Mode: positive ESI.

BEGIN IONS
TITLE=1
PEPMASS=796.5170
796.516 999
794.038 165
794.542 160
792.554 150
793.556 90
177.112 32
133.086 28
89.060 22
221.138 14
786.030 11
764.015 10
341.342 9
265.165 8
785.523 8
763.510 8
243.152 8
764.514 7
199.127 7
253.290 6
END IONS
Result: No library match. No confident formula. By mass alone: 133.086 C6H13O3+, 89.060 C4H9O2+. tR 7.9 min.

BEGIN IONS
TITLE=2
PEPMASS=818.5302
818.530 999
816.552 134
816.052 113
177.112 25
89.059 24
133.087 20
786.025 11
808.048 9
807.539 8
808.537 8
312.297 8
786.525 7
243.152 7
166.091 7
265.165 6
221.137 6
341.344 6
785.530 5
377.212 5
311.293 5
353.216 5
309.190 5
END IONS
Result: Tentative composition C46H77NO9P+. A better scan would help confirm this. tR 7.8 min.

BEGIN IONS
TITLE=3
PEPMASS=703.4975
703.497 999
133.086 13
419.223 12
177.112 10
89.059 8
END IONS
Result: Likely formula C36H72O11 ([M+Na]+, ion C36H72NaO11+). A better scan would help confirm this. tR 7.9 min.
Chance of each structure for C36H72O11 [M+Na]+: CCCCCCCCCCCCCCCCCC(=O)OCCOCCOCCOCCOCCOCCOCCOCCOCCO (35%); something else (65%)
Annotated peaks: 703.497 C36H72NaO11+ (precursor); 419.223 C18H36NaO9+; 177.112 C8H17O4+; 133.086 C6H13O3+; 89.059 C4H9O2+

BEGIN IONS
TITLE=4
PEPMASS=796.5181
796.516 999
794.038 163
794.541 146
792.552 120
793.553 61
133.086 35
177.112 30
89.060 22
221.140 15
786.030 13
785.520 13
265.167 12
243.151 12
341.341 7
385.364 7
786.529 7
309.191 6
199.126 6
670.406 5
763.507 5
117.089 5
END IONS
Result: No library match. No confident formula. By mass alone: 133.086 C6H13O3+, 89.060 C4H9O2+. tR 7.8 min.

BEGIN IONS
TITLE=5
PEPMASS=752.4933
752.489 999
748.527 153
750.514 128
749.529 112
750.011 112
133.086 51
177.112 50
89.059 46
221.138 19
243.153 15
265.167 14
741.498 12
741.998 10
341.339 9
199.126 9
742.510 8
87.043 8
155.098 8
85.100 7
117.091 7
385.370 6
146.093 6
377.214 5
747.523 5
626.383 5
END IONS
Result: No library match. No confident formula. By mass alone: 133.086 C6H13O3+, 89.059 C4H9O2+. tR 7.9 min.

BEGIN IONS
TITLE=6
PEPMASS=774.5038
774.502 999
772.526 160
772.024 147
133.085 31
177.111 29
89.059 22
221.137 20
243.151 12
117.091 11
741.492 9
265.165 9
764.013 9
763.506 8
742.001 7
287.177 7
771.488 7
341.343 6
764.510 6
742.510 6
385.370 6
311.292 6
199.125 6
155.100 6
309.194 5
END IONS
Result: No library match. No confident formula. By mass alone: 117.091 C6H13O2+, 89.059 C4H9O2+. tR 7.9 min.

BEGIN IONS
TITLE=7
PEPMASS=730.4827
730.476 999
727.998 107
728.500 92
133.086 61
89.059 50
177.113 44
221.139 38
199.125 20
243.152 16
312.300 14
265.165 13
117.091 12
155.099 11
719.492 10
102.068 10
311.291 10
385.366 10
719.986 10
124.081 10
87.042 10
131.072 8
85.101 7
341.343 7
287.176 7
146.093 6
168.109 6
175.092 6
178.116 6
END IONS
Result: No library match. No confident formula. By mass alone: 133.086 C6H13O3+, 117.091 C6H13O2+, 85.101 C6H13+. tR 7.9 min.

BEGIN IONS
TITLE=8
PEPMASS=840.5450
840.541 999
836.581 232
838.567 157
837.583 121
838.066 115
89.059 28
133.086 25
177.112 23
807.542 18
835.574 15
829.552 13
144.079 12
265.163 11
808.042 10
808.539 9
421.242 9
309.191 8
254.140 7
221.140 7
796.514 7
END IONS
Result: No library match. No confident formula. By mass alone: 133.086 C6H13O3+, 89.059 C4H9O2+. tR 7.9 min.
